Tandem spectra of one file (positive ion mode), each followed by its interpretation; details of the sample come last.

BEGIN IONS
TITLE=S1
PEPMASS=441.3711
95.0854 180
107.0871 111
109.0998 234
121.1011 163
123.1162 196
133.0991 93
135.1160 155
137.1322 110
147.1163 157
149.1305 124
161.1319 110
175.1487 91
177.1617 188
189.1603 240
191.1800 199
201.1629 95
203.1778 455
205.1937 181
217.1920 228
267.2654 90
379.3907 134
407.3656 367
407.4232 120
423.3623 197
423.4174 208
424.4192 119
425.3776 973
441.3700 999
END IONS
The ion is C30H49O2+. This scan alone may not settle the call. RT = 17.8 min

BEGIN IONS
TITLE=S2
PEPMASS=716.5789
95.0847 36
109.1002 46 C8H13+
121.1017 30
123.1155 38
133.1015 38
135.1154 49 C10H15+
147.1155 60 C11H15+
149.1316 42
159.1161 41 C12H15+
161.0588 49 C10H9O2+
161.1325 38
189.1621 68 C14H21+
191.1801 91
201.1623 31
203.1778 82 C15H23+
205.1956 50
215.1799 35
217.1933 39
229.1942 38
325.2871 153 C24H37+
407.3668 174
408.3626 30
423.3651 38
441.3711 999 C30H49O2+
442.3718 153
665.5416 37
END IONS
Ion C44H78NO6+, likely [M+NH4]+ of C44H74O6; structure open. RT = 17.9 min

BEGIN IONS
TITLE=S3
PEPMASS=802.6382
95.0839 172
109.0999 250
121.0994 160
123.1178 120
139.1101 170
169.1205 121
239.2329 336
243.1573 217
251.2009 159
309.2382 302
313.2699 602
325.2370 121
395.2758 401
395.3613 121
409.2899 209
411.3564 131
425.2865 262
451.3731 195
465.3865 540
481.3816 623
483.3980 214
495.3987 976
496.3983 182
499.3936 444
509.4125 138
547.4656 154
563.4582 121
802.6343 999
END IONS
Small ions: 109.0999 C8H13+. No formula scored well. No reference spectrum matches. RT = 17.9 min

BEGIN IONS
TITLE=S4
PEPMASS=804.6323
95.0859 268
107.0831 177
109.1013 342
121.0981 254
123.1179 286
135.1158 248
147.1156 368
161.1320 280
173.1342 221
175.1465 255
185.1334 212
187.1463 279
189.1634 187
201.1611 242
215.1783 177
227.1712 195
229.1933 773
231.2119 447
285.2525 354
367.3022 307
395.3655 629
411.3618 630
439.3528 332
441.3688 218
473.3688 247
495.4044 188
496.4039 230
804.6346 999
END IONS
Small ions: 161.1320 C12H17+, 147.1156 C11H15+, 135.1158 C10H15+. No formula scored well. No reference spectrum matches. RT = 17.9 min

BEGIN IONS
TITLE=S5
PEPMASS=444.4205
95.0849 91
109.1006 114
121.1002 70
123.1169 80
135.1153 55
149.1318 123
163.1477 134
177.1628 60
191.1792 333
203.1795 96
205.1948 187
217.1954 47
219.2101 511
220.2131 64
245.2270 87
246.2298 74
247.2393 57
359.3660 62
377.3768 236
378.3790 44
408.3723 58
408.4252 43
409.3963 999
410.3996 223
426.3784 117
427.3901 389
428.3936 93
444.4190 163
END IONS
Small ions: 163.1477 C12H19+, 135.1153 C10H15+, 109.1006 C8H13+, 95.0849 C7H11+. No formula scored well. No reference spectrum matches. RT = 17.9 min

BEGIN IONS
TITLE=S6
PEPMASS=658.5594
81.0692 37
95.0844 75 C7H11+
97.1006 35
109.1005 103 C8H13+
123.1153 35
155.1060 33
245.2235 93
253.2480 49
263.2338 188
313.2720 49 C19H37O3+
327.2861 999 C20H39O3+
328.2886 113
337.2702 681 C21H37O3+
338.2759 73
345.2940 32
353.2650 57 C21H37O4+
481.3842 479
482.3912 86
495.4017 52
589.5123 405
590.5178 100
END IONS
Best ion formula, uncertain: C38H76NO7+. RT = 17.9 min

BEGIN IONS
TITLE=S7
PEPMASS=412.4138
85.1007 202 C6H13+
97.0643 226 C6H9O+
109.0640 237 C7H9O+
135.1157 151 C10H15+
139.1108 171 C9H15O+
149.1317 172
153.1269 187 C10H17O+
157.1209 137 C9H17O2+
163.1469 133 C12H19+
167.1423 146 C11H19O+
171.1365 152 C10H19O2+
177.1626 125 C13H21+
181.1577 137 C12H21O+
185.1539 136
195.1727 133 C13H23O+
199.1690 164
209.1887 135 C14H25O+
213.1845 170 C13H25O2+
227.1975 145
241.2144 159 C15H29O2+
255.2285 153
269.2453 122 C17H33O2+
297.2757 117 C19H37O2+
359.3645 254 C26H47+ (2 H2O + NH3 lost)
377.3765 999 C26H49O+ (H2O + NH3 lost)
378.3810 165
395.3850 766 C26H51O2+ (NH3 lost)
396.3895 131
END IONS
Best ion formula, uncertain: C26H54NO2+. RT = 18.1 min

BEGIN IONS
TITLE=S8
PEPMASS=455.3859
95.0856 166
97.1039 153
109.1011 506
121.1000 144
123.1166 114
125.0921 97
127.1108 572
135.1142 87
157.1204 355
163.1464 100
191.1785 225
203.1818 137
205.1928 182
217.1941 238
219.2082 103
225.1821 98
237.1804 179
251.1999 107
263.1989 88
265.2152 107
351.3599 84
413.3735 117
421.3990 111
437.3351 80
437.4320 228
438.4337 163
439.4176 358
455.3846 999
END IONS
Precursor loses H2S to 421.3990, C2H2O to 413.3735. Small ions: 163.1464 C12H19+, 127.1108 C8H15O+, 123.1166 C9H15+, 109.1011 C8H13+, 95.0856 C7H11+. No formula scored well. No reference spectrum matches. RT = 18.1 min

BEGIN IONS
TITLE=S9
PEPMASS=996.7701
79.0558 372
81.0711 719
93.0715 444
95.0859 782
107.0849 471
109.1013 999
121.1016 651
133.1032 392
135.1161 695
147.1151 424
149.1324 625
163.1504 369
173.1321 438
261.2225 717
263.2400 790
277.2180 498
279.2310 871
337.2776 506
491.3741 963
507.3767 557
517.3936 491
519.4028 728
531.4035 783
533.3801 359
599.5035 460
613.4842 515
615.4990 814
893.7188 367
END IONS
Small ions: 173.1321 C13H17+, 147.1151 C11H15+, 135.1161 C10H15+, 107.0849 C8H11+. No formula scored well. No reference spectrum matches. RT = 18.0 min

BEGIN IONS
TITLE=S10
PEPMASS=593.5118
81.0696 43 C6H9+
95.0857 62 C7H11+
109.0996 82 C8H13+
239.2350 51 C16H31O+
245.2238 86 C18H29+
263.2357 112 C18H31O+
313.2710 999 C19H37O3+
314.2720 107
337.2704 501 C21H37O3+
338.2742 75
575.5024 244
576.4976 43
END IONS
Best ion formula, uncertain: C37H69O5+. RT = 17.8 min

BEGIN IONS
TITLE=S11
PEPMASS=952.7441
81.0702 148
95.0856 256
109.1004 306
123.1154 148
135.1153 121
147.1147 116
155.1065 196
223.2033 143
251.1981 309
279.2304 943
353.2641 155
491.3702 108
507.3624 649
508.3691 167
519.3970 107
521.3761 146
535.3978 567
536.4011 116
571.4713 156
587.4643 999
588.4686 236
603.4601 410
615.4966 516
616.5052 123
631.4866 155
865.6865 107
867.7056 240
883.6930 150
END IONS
Small ions: 135.1153 C10H15+, 123.1154 C9H15+, 109.1004 C8H13+, 95.0856 C7H11+. No formula scored well. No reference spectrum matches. RT = 18.1 min

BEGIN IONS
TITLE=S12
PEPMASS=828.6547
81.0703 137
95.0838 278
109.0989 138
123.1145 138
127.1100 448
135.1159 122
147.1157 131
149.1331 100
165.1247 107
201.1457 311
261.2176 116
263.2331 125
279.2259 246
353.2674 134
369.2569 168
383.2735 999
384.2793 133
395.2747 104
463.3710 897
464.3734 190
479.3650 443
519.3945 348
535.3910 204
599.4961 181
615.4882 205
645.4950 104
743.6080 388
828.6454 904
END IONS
Small ions: 147.1157 C11H15+, 135.1159 C10H15+. No formula scored well. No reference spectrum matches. RT = 17.8 min

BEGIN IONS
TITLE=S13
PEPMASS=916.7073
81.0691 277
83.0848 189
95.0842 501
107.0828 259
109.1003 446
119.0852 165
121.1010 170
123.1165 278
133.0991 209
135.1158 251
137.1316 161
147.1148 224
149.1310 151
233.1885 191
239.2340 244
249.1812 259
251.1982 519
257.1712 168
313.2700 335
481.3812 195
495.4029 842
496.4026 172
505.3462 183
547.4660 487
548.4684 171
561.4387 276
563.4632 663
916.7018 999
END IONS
Small ions: 137.1316 C10H17+, 135.1158 C10H15+, 123.1165 C9H15+, 119.0852 C9H11+, 109.1003 C8H13+, 95.0842 C7H11+, 83.0848 C6H11+, 81.0691 C6H9+. No formula scored well. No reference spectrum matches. RT = 17.8 min

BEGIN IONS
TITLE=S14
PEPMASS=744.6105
95.0853 101 C7H11+
109.1027 111
119.0845 81 C9H11+
121.1005 94
123.1160 81 C9H15+
133.1020 67
135.1169 146
137.1317 114 C10H17+
147.1156 93 C11H15+
149.1306 135
159.1178 98
161.1319 233 C12H17+
163.1481 415
175.1469 135 C13H19+
177.1622 120 C13H21+
187.1478 95 C14H19+
189.1623 336 C14H21+
191.1797 226
201.1627 69 C15H21+
203.1794 686
217.1937 194 C16H25+
245.2269 184
325.2862 200 C24H37+
383.3280 67 C27H43O+
407.3644 352 C30H47+
441.3708 999 C30H49O2+
442.3754 190
693.5813 278
END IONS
Ion C46H82NO6+, likely [M+NH4]+ of C46H78O6; structure open. RT = 17.9 min

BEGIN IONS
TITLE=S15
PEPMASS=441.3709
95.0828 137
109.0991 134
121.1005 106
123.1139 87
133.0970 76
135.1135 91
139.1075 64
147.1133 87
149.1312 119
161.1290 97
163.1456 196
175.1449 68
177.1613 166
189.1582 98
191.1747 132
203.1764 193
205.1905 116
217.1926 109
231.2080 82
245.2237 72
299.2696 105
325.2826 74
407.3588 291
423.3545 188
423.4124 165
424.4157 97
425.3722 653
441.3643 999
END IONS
No formula scored well. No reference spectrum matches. RT = 18.0 min

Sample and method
Organism: Euphorbia abdelkuri
Mass spectrometer: maXis
Method: LC-MS/MS reverse phase C18, ESI positive, qTOF maXis II
Setting: botanical garden greenhouse
Extract: ethyl acetate then acetonitrile
Material: whole plant, pooled specimens
Dataset: Metabolomic profiles of 43 Euphorbia species
Keywords: Euphorbia, LC-MS
